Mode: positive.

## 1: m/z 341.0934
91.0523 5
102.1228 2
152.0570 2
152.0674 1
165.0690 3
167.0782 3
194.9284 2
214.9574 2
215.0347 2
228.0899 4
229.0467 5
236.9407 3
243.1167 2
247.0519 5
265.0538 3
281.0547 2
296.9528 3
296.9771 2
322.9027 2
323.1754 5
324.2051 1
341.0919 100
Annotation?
Ion C19H18O4P+, likely [M+H]+ of C19H17O4P; structure open. Retention time: 0.1 min.

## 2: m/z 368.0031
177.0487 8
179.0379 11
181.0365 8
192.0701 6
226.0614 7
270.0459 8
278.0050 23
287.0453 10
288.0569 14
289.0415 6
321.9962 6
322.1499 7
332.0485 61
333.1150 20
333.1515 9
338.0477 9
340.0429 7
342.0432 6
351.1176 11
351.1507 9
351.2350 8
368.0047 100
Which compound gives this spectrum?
Mass differences fit CH2O2 to 321.9962. Retention time: 0.3 min.

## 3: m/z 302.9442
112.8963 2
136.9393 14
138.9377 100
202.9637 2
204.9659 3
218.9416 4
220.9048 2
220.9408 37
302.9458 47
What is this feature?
Reads as inorganic or metal-containing ion. Retention time: 0.4 min.

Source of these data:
Sample: run type: standard; material: pooled human plasma standard; method: QTOF positive mode
Title: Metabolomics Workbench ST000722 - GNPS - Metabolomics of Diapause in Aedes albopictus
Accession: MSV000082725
